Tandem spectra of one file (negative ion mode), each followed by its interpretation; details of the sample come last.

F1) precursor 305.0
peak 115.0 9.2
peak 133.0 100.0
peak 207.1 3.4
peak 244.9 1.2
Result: Reads as inorganic or metal-containing ion. tR 443 s. CE 35.

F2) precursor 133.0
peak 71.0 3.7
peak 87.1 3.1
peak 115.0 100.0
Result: Tentative composition C4H5O5-. A better scan would help confirm this. tR 443 s. CE 35.

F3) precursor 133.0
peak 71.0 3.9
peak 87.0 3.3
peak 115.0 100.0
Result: Tentative composition C4H5O5-. A better scan would help confirm this. tR 445 s. CE 35.

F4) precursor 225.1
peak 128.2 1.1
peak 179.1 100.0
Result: Tentative composition C7H13O8-. A better scan would help confirm this. tR 445 s. CE 35.

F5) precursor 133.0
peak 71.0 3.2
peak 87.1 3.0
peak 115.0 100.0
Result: Tentative composition C4H5O5-. A better scan would help confirm this. tR 448 s. CE 35.

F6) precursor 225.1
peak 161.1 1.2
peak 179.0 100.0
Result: Tentative composition C7H13O8-. A better scan would help confirm this. tR 450 s. CE 35.

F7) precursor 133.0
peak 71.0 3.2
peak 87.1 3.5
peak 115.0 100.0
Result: Tentative composition C4H5O5-. A better scan would help confirm this. tR 452 s. CE 35.

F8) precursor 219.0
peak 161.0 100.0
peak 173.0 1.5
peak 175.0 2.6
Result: Tentative composition C8H5Cl2O3-. A better scan would help confirm this. tR 453 s. CE 35.

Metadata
Listed for the study as a whole: Jatropha curcas, blank sample
MS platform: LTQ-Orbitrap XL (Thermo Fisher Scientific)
Sample: tissue: fruit; isolate: KDRI2022_SE15_JC0004; organism: Jatropha curcas; dev stage: stage 4
Study: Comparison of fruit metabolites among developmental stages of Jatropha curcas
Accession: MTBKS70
